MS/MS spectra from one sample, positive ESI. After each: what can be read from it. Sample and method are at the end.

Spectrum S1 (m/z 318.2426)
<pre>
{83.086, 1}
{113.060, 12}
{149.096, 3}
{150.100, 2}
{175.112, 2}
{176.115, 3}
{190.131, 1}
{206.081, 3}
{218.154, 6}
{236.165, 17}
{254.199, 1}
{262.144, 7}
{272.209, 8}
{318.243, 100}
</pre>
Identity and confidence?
Tentative composition C20H32NO2+. Another ion of the same compound would help confirm this. Confidence 0.87. Retention time: 10.3 min.
Peaks:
- 83.086 C6H11+
- 113.060 C6H9O2+
- 149.096 C10H13O+ (C10H19NO lost)
- 175.112 C12H15O+ (C8H17NO lost)
- 218.154 C14H20NO+ (C6H12O lost)
- 236.165 C14H22NO2+ (C6H10 lost)
- 318.243 C20H32NO2+ precursor

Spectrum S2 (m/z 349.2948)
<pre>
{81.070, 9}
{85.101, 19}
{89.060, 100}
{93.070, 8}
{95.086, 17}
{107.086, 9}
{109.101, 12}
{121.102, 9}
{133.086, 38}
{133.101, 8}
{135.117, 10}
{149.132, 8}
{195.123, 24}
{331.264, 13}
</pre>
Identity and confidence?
[M+H]+ of C19H40O5; a weak lead is 2-[2-[2-(2-undecoxyethoxy)ethoxy]ethoxy]ethanol, CCCCCCCCCCCOCCOCCOCCOCCO or something close to it. Class: Organooxygen compounds. Confidence 0.53. Retention time: 10.7 min.
Peaks:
- 81.070 C6H9+
- 85.101 C6H13+
- 93.070 C7H9+
- 95.086 C7H11+
- 107.086 C8H11+
- 109.101 C8H13+
- 121.102 C9H13+
- 133.101 C10H13+
- 135.117 C10H15+
- 149.132 C11H17+
- 195.123 C8H19O5+ (C11H22 lost)
Chance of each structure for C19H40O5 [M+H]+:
- 53% 2-[2-[2-(2-undecoxyethoxy)ethoxy]ethoxy]ethanol, CCCCCCCCCCCOCCOCCOCCOCCO
- 5% 2-[2-[2-[2-(3-methyldecoxy)ethoxy]ethoxy]ethoxy]ethanol, CCCCCCCC(C)CCOCCOCCOCCOCCO
- 42% other

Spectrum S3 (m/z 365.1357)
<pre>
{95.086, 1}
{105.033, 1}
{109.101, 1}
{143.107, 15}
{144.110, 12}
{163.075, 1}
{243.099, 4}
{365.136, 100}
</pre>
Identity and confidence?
C20H22NaO5+; most likely C20H22O5 as [M+Na]+. No structure assigned. This scan alone may not settle the call. Confidence 0.84. Retention time: 10.5 min.
Peaks:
- 143.107 C8H15O2+
- 243.099 C13H16NaO3+ (C7H6O2 lost)
- 365.136 C20H22NaO5+ precursor

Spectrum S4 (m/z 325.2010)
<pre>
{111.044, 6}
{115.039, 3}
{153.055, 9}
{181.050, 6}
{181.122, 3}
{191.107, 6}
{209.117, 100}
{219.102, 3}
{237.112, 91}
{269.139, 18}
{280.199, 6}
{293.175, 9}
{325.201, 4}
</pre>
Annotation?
C18H29O5+; most likely C18H28O5 as [M+H]+. No structure assigned. Confidence 0.84. Retention time: 10.2 min.
Peaks:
- 111.044 C6H7O2+
- 153.055 C8H9O3+ (C10H20O2 lost)
- 181.050 C9H9O4+ (C9H20O lost)
- 191.107 C12H15O2+ (C6H14O3 lost)
- 209.117 C12H17O3+ (C6H12O2 lost)
- 237.112 C13H17O4+ (C5H12O lost)
- 269.139 C14H21O5+ (C4H8 lost)
- 293.175 C17H25O4+ (CH4O lost)
- 325.201 C18H29O5+ precursor

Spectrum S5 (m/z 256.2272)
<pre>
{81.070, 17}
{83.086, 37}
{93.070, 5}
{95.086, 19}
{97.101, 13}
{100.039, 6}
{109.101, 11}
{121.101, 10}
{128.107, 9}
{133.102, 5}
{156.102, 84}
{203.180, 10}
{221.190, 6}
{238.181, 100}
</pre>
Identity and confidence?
Ion formula C15H30NO2+; adduct and structure open. Confidence 0.99. Retention time: 10.2 min.
Peaks:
- 81.070 C6H9+ (C9H21NO2 lost)
- 83.086 C6H11+ (C9H19NO2 lost)
- 93.070 C7H9+ (C8H21NO2 lost)
- 95.086 C7H11+ (C8H19NO2 lost)
- 97.101 C7H13+ (C8H17NO2 lost)
- 109.101 C8H13+ (C7H17NO2 lost)
- 121.101 C9H13+ (C6H17NO2 lost)
- 133.102 C10H13+ (C5H17NO2 lost)
- 156.102 C8H14NO2+ (C7H16 lost)
- 203.180 C15H23+ (2 H2O + NH3 lost)
- 221.190 C15H25O+ (H2O + NH3 lost)

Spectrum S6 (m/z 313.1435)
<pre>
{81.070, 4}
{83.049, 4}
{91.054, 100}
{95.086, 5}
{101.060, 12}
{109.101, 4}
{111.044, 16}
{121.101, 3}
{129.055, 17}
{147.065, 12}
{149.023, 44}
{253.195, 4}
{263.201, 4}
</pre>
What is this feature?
[M+H]+ of C19H20O4; probably Benzyl butyl phthalate, CCCCOC(=O)c1ccccc1C(=O)OCc1ccccc1 or a near isomer. Class: Benzene and substituted derivatives. Confidence 0.84. Retention time: 10.6 min.
Peaks:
- 91.054 C7H7+
- 95.086 C7H11+
- 101.060 C5H9O2+
- 111.044 C6H7O2+
- 129.055 C6H9O3+ (C13H12O lost)
- 147.065 C6H11O4+ (C13H10 lost)
- 149.023 C8H5O3+ (C11H16O lost)
Chance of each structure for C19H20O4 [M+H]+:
- 84% Benzyl butyl phthalate, CCCCOC(=O)c1ccccc1C(=O)OCc1ccccc1
- 16% other

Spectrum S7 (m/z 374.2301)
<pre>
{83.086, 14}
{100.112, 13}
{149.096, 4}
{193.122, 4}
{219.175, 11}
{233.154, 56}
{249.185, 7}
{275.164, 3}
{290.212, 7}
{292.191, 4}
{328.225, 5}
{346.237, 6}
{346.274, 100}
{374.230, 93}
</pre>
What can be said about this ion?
Ion formula C20H33NNaO4+; adduct and structure open. Another ion of the same compound would help confirm this. Retention time: 10.3 min.

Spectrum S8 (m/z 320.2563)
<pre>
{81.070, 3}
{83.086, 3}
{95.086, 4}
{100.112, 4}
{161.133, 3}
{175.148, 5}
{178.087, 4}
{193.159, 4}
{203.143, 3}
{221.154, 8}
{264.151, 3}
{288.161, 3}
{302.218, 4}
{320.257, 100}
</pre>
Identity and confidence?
Tentative composition C18H35NNaO2+. Another ion of the same compound would help confirm this. Confidence 0.82. Retention time: 10.2 min.
Peaks:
- 81.070 C6H9+
- 83.086 C6H11+
- 95.086 C7H11+
- 100.112 C6H14N+
- 161.133 C12H17+ (C6H18NNaO2 lost)
- 175.148 C13H19+ (C5H16NNaO2 lost)
- 193.159 C13H21O+ (C5H14NNaO lost)
- 320.257 C18H35NNaO2+ precursor

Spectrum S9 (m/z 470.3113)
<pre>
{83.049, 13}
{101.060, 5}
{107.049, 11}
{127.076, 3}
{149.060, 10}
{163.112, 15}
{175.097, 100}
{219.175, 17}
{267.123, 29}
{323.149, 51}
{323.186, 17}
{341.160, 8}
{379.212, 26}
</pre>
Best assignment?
C25H44NO7+; most likely C25H40O7 as [M+NH4]+. No structure assigned. Confidence 0.84. Retention time: 10.2 min.
Peaks:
- 83.049 C5H7O+
- 101.060 C5H9O2+
- 107.049 C7H7O+
- 149.060 C9H9O2+
- 163.112 C11H15O+
- 175.097 C8H15O4+
- 219.175 C15H23O+
- 267.123 C14H19O5+
- 323.186 C18H27O5+ (C7H17NO2 lost)
- 341.160 C17H25O7+ (C8H19N lost)
Chance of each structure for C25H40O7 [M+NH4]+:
- 20% CCC(=O)OCC(CO)(CO)COC(=O)CCc1cc(C(C)(C)C)c(O)c(C(C)(C)C)c1 (in silico)
- 80% other

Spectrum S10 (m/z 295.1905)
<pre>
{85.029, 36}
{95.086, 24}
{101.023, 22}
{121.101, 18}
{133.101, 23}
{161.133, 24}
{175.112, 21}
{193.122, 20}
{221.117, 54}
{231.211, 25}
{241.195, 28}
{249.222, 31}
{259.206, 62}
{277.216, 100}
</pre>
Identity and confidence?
Ion formula C17H27O4+; adduct and structure open. Confidence 0.94. Retention time: 10.3 min.
Peaks:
- 85.029 C4H5O2+
- 95.086 C7H11+
- 101.023 C4H5O3+ (C13H22O lost)
- 121.101 C9H13+ (C8H14O4 lost)
- 133.101 C10H13+ (C7H14O4 lost)
- 161.133 C12H17+ (C5H10O4 lost)
- 175.112 C12H15O+ (C5H12O3 lost)
- 193.122 C12H17O2+ (C5H10O2 lost)
- 221.117 C13H17O3+ (C4H10O lost)

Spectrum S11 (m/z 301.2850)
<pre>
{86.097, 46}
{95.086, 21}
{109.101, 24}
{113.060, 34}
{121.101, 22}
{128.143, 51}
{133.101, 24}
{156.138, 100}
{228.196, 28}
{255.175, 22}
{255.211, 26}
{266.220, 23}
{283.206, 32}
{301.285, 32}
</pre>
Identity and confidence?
Tentative composition C17H37N2O2+. Another ion of the same compound would help confirm this. Confidence 0.75. Retention time: 10.4 min.
Peaks:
- 86.097 C5H12N+
- 95.086 C7H11+
- 109.101 C8H13+ (C9H24N2O2 lost)
- 113.060 C6H9O2+ (C11H28N2 lost)
- 121.101 C9H13+ (C8H24N2O2 lost)
- 128.143 C8H18N+ (C9H19NO2 lost)
- 133.101 C10H13+ (C7H24N2O2 lost)
- 156.138 C9H18NO+ (C8H19NO lost)
- 228.196 C13H26NO2+ (C4H11N lost)
- 301.285 C17H37N2O2+ precursor

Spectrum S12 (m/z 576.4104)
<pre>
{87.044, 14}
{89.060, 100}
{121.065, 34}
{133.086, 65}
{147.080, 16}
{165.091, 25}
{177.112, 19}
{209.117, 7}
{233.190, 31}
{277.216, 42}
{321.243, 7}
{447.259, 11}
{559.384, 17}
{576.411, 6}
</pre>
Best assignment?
Tentatively Anapoe-X-114, CC(C)(C)CC(C)(C)c1ccc(OCCOCCOCCOCCOCCOCCOCCOCCO)cc1 (C30H54O9, [M+NH4]+). Confidence 0.53. Retention time: 10.4 min.
Peaks:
- 87.044 C4H7O2+
- 89.060 C4H9O2+
- 121.065 C8H9O+
- 133.086 C6H13O3+
- 147.080 C10H11O+
- 165.091 C10H13O2+
- 177.112 C8H17O4+
- 209.117 C12H17O3+
- 233.190 C16H25O+
- 277.216 C18H29O2+
- 447.259 C22H39O9+ (C8H19N lost)
- 559.384 C30H55O9+ (NH3 lost)
- 576.411 C30H58NO9+ precursor
Chance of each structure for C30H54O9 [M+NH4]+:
- 53% Anapoe-X-114, CC(C)(C)CC(C)(C)c1ccc(OCCOCCOCCOCCOCCOCCOCCOCCO)cc1
- 11% CCCCCCCCc1ccc(OCCOCCOCCOCCOCCOCCOCCOCCO)cc1
- 36% other

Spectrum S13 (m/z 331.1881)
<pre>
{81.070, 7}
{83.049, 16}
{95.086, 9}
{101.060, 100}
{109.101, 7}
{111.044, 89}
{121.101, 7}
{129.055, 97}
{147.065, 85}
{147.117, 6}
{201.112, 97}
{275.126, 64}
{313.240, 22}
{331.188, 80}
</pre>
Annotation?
Tentative composition C18H28NaO4+. This scan alone may not settle the call. Confidence 0.80. Retention time: 10.6 min.
Peaks:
- 81.070 C6H9+
- 83.049 C5H7O+
- 95.086 C7H11+
- 101.060 C5H9O2+
- 109.101 C8H13+
- 111.044 C6H7O2+
- 121.101 C9H13+
- 129.055 C6H9O3+
- 147.065 C6H11O4+ (C12H17Na lost)
- 147.117 C11H15+ (C7H13NaO4 lost)
- 201.112 C10H17O4+ (C8H11Na lost)
- 275.126 C14H20NaO4+ (C4H8 lost)
- 331.188 C18H28NaO4+ precursor

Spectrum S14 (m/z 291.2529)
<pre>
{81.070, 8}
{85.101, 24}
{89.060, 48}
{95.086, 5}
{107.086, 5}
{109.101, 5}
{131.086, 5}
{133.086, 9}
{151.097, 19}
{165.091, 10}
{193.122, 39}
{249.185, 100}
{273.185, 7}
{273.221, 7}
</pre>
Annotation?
C16H35O4+; most likely C16H34O4 as [M+H]+. No structure assigned. Retention time: 10.2 min.

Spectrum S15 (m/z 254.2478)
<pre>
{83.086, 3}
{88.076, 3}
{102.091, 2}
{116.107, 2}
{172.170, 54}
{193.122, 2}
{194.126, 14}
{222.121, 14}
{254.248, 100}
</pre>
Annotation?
C16H32NO+; most likely C16H31NO as [M+H]+. No structure assigned. Confidence 0.87. Retention time: 10.6 min.
Peaks:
- 83.086 C6H11+ (C10H21NO lost)
- 88.076 C4H10NO+ (C12H22 lost)
- 172.170 C10H22NO+ (C6H10 lost)
- 254.248 C16H32NO+ precursor

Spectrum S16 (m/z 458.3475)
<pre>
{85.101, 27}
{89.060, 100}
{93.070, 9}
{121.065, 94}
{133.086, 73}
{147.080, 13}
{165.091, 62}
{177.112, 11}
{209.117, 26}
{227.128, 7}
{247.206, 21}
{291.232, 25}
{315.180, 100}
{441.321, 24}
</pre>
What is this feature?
[M+NH4]+ of C25H44O6; a weak lead is CCCCCCCCCc1ccc(OCCOCCOCCOCCOCCO)cc1 or something close to it. Class: Benzene and substituted derivatives. Confidence 0.51. Retention time: 10.8 min.
Peaks:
- 85.101 C6H13+
- 93.070 C7H9+
- 121.065 C8H9O+
- 147.080 C10H11O+
- 165.091 C10H13O2+
- 209.117 C12H17O3+
- 227.128 C12H19O4+
- 247.206 C17H27O+
- 315.180 C16H27O6+ (C9H21N lost)
- 441.321 C25H45O6+ (NH3 lost)
Chance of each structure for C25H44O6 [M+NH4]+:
- 28% CCCCCCC(C)(C)c1ccc(OCCOCCOCCOCCOCCO)cc1
- 14% CCCCCCCCCc1ccc(OCCOCCOCCOCCOCCO)cc1
- 58% other

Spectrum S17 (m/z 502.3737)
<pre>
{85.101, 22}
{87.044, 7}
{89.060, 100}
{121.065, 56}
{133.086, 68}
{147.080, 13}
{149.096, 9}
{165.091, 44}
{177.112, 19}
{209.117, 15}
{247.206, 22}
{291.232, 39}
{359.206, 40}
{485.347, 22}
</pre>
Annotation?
[M+NH4]+ of C27H48O7; a weak lead is CCCCCCCCCc1ccc(OCCOCCOCCOCCOCCOCCO)cc1 or something close to it. Class: Benzene and substituted derivatives. Confidence 0.51. Retention time: 10.8 min.
Peaks:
- 85.101 C6H13+
- 87.044 C4H7O2+
- 121.065 C8H9O+
- 147.080 C10H11O+
- 149.096 C10H13O+
- 165.091 C10H13O2+
- 209.117 C12H17O3+
- 247.206 C17H27O+
- 359.206 C18H31O7+ (C9H21N lost)
- 485.347 C27H49O7+ (NH3 lost)
Chance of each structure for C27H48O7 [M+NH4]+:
- 21% CCCCCCC(C)(C)c1ccc(OCCOCCOCCOCCOCCOCCO)cc1
- 14% CCCCCCCCCc1ccc(OCCOCCOCCOCCOCCOCCO)cc1
- 65% other

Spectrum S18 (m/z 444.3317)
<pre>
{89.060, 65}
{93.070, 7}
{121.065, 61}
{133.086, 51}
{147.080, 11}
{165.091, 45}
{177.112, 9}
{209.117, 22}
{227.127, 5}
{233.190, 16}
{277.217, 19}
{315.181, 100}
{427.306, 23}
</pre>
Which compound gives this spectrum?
Likely CC(C)(C)CC(C)(C)c1ccc(OCCOCCOCCOCCOCCO)cc1 (C24H42O6, [M+NH4]+). Class: Benzene and substituted derivatives. Confidence 0.76. Retention time: 10.5 min.
Peaks:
- 93.070 C7H9+
- 121.065 C8H9O+
- 147.080 C10H11O+
- 165.091 C10H13O2+
- 209.117 C12H17O3+
- 227.127 C12H19O4+
- 233.190 C16H25O+ (piece *CCOc1ccc(C(C)(C)CC(C)(C)C)cc1)
- 315.181 C16H27O6+ (piece *c1ccc(OCCOCCOCCOCCOCCO)cc1)
- 427.306 C24H43O6+ (NH3 lost)
Chance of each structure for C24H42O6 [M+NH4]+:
- 76% CC(C)(C)CC(C)(C)c1ccc(OCCOCCOCCOCCOCCO)cc1
- 24% other

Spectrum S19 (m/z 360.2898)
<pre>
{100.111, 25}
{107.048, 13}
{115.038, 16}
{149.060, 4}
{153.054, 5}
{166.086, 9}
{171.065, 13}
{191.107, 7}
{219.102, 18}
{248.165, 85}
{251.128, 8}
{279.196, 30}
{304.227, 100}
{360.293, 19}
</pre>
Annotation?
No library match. No formula scored well. Precursor loses C4H8 to 304.227. Low-mass fragments fit 166.086 C9H12NO2+. Retention time: 10.6 min.

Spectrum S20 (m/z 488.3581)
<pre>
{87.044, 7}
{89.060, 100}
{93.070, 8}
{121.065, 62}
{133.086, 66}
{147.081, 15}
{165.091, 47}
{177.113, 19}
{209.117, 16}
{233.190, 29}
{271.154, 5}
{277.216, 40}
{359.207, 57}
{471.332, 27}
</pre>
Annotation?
Likely CC(C)(C)CC(C)(C)c1ccc(OCCOCCOCCOCCOCCOCCO)cc1 (C26H46O7, [M+NH4]+). Class: Benzene and substituted derivatives. Confidence 0.78. Retention time: 10.5 min.
Peaks:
- 87.044 C4H7O2+
- 93.070 C7H9+
- 121.065 C8H9O+
- 147.081 C10H11O+
- 165.091 C10H13O2+
- 209.117 C12H17O3+
- 233.190 C16H25O+ (piece *CCOc1ccc(C(C)(C)CC(C)(C)C)cc1)
- 271.154 C14H23O5+
- 359.207 C18H31O7+ (piece *c1ccc(OCCOCCOCCOCCOCCOCCO)cc1)
- 471.332 C26H47O7+ (NH3 lost)
Chance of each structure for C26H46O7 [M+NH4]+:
- 78% CC(C)(C)CC(C)(C)c1ccc(OCCOCCOCCOCCOCCOCCO)cc1
- 22% other

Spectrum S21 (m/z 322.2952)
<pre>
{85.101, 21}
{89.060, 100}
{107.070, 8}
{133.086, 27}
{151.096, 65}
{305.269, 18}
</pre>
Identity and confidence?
[M+NH4]+ of C17H36O4; a weak lead is 2-[2-(2-undecoxyethoxy)ethoxy]ethanol, CCCCCCCCCCCOCCOCCOCCO or something close to it. Class: Organooxygen compounds. Confidence 0.69. Retention time: 10.7 min.
Peaks:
- 85.101 C6H13+
- 107.070 C4H11O3+
- 151.096 C6H15O4+ (C11H25N lost)
- 305.269 C17H37O4+ (NH3 lost)
Chance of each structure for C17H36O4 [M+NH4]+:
- 69% 2-[2-(2-undecoxyethoxy)ethoxy]ethanol, CCCCCCCCCCCOCCOCCOCCO
- 7% 2-[2-[2-(9-methyldecoxy)ethoxy]ethoxy]ethanol, CC(C)CCCCCCCCOCCOCCOCCO
- 24% other

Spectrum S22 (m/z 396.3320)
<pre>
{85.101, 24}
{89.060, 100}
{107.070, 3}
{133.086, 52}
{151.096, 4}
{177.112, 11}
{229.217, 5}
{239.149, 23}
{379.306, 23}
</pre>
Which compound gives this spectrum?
[M+NH4]+ of C20H42O6; a weak lead is 2-[2-[2-[2-(2-decoxyethoxy)ethoxy]ethoxy]ethoxy]ethanol, CCCCCCCCCCOCCOCCOCCOCCOCCO or something close to it. Class: Organooxygen compounds. Confidence 0.51. Retention time: 10.4 min.
Peaks:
- 85.101 C6H13+
- 89.060 C4H9O2+
- 133.086 C6H13O3+
- 151.096 C6H15O4+
- 177.112 C8H17O4+
- 239.149 C10H23O6+ (C10H23N lost)
- 379.306 C20H43O6+ (NH3 lost)
Chance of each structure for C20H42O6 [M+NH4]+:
- 51% 2-[2-[2-[2-(2-decoxyethoxy)ethoxy]ethoxy]ethoxy]ethanol, CCCCCCCCCCOCCOCCOCCOCCOCCO
- 6% CCCCC(C)CCCCOCCOCCOCCOCCOCCO
- 5% CCCCCCC(C)CCOCCOCCOCCOCCOCCO
- 4% CC(C)CCCCCCCOCCOCCOCCOCCOCCO
- 4% CCCCCC(C)CCCOCCOCCOCCOCCOCCO
- 30% other

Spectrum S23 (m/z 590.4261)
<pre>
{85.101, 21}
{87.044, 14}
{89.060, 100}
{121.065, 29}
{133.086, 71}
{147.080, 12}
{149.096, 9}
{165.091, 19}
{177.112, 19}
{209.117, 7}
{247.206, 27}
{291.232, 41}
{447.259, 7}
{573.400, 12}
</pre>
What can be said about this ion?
[M+NH4]+ of C31H56O9; a weak lead is CCCCCCCCCc1ccc(OCCOCCOCCOCCOCCOCCOCCOCCO)cc1 or something close to it. Class: Phenol ethers. Confidence 0.52. Retention time: 10.7 min.
Peaks:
- 85.101 C6H13+
- 87.044 C4H7O2+
- 121.065 C8H9O+
- 147.080 C10H11O+
- 149.096 C10H13O+
- 165.091 C10H13O2+
- 209.117 C12H17O3+
- 247.206 C17H27O+
- 291.232 C19H31O2+
- 447.259 C22H39O9+ (C9H21N lost)
- 573.400 C31H57O9+ (NH3 lost)
Chance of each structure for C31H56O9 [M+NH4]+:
- 30% CCCCCCCCCc1ccc(OCCOCCOCCOCCOCCOCCOCCOCCO)cc1
- 20% CCCCCCC(C)(C)c1ccc(OCCOCCOCCOCCOCCOCCOCCOCCO)cc1
- 50% other

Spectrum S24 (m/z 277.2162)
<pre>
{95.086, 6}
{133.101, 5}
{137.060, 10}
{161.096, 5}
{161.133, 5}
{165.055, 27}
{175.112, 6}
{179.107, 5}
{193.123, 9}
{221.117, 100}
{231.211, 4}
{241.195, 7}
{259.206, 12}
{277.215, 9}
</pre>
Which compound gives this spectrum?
Ion formula C18H29O2+; adduct and structure open. May be an in-source fragment. Some main peaks are unassigned, so the spectrum may be mixed. Retention time: 10.3 min.

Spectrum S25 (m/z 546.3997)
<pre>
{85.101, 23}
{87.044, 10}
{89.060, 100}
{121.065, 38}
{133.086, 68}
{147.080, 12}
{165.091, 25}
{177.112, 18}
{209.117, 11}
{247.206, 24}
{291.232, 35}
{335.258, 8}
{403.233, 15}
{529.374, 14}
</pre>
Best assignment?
[M+NH4]+ of C29H52O8; a weak lead is CCCCCCCCCc1ccc(OCCOCCOCCOCCOCCOCCOCCO)cc1 or something close to it. Class: Benzene and substituted derivatives. Confidence 0.52. Retention time: 10.7 min.
Peaks:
- 85.101 C6H13+
- 87.044 C4H7O2+
- 121.065 C8H9O+
- 147.080 C10H11O+
- 165.091 C10H13O2+
- 209.117 C12H17O3+
- 247.206 C17H27O+
- 291.232 C19H31O2+
- 403.233 C20H35O8+ (C9H21N lost)
- 529.374 C29H53O8+ (NH3 lost)
Chance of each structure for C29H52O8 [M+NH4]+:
- 22% CCCCCCCCCc1ccc(OCCOCCOCCOCCOCCOCCOCCO)cc1
- 18% CCCCCCC(C)(C)c1ccc(OCCOCCOCCOCCOCCOCCOCCO)cc1
- 60% other

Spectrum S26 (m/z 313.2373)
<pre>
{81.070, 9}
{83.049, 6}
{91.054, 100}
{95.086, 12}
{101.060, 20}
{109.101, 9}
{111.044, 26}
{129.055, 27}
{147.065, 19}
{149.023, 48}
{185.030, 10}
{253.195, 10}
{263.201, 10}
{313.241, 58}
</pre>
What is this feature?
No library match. No formula scored well. Low-mass fragments fit 147.065 C6H11O4+, 129.055 C6H9O3+, 111.044 C6H7O2+, 109.101 C8H13+, 101.060 C5H9O2+, 95.086 C7H11+, 91.054 C7H7+, 83.049 C5H7O+, 81.070 C6H9+. Retention time: 10.6 min.

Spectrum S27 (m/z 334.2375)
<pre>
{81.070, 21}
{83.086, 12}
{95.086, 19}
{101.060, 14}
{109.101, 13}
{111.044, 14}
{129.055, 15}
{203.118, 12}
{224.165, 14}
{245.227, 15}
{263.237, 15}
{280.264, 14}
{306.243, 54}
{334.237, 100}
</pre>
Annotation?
Tentative composition C20H32NO3+. Confidence 0.82. Retention time: 10.5 min.
Peaks:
- 81.070 C6H9+
- 83.086 C6H11+
- 95.086 C7H11+
- 101.060 C5H9O2+
- 109.101 C8H13+
- 111.044 C6H7O2+
- 129.055 C6H9O3+
- 224.165 C13H22NO2+ (C7H10O lost)
- 245.227 C18H29+ (C2H3NO3 lost)
- 263.237 C18H31O+ (C2HNO2 lost)
- 306.243 C19H32NO2+ (CO lost)
- 334.237 C20H32NO3+ precursor

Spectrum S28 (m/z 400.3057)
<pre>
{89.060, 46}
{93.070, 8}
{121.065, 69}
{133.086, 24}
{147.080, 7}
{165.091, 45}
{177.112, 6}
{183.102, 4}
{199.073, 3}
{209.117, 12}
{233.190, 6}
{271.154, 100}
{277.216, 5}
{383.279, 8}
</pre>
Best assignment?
Likely Triton X-45(n=4), CC(C)(C)CC(C)(C)c1ccc(OCCOCCOCCOCCO)cc1 (C22H38O5, [M+NH4]+). Class: Benzene and substituted derivatives. Confidence 0.79. Retention time: 10.5 min.
Peaks:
- 93.070 C7H9+
- 121.065 C8H9O+
- 147.080 C10H11O+
- 165.091 C10H13O2+
- 183.102 C10H15O3+
- 209.117 C12H17O3+ (C10H25NO2 lost)
- 271.154 C14H23O5+ (piece *c1ccc(OCCOCCOCCOCCO)cc1)
- 383.279 C22H39O5+ (NH3 lost)
Chance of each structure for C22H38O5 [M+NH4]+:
- 79% Triton X-45(n=4), CC(C)(C)CC(C)(C)c1ccc(OCCOCCOCCOCCO)cc1
- 21% other

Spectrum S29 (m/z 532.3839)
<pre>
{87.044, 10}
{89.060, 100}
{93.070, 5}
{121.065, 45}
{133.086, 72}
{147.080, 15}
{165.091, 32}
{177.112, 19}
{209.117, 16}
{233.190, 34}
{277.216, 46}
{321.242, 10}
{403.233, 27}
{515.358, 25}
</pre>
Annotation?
Likely CC(C)(C)CC(C)(C)c1ccc(OCCOCCOCCOCCOCCOCCOCCO)cc1 (C28H50O8, [M+NH4]+). Class: Benzene and substituted derivatives. Confidence 0.75. Retention time: 10.5 min.
Peaks:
- 87.044 C4H7O2+
- 93.070 C7H9+
- 121.065 C8H9O+
- 147.080 C10H11O+
- 165.091 C10H13O2+
- 209.117 C12H17O3+
- 233.190 C16H25O+ (piece *CCOc1ccc(C(C)(C)CC(C)(C)C)cc1)
- 277.216 C18H29O2+ (piece *CCOCCOc1ccc(C(C)(C)CC(C)(C)C)cc1)
- 403.233 C20H35O8+ (piece *c1ccc(OCCOCCOCCOCCOCCOCCOCCO)cc1)
- 515.358 C28H51O8+ (NH3 lost)
Chance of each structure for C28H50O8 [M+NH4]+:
- 75% CC(C)(C)CC(C)(C)c1ccc(OCCOCCOCCOCCOCCOCCOCCO)cc1
- 25% other

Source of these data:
Source given for the study: environmental samples
MS platform: Q Exactive
Method: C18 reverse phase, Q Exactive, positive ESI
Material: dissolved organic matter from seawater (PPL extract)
Extract: solid phase extraction (PPL), methanol
Data set: Lab ETNP 2017 and 2018
MassIVE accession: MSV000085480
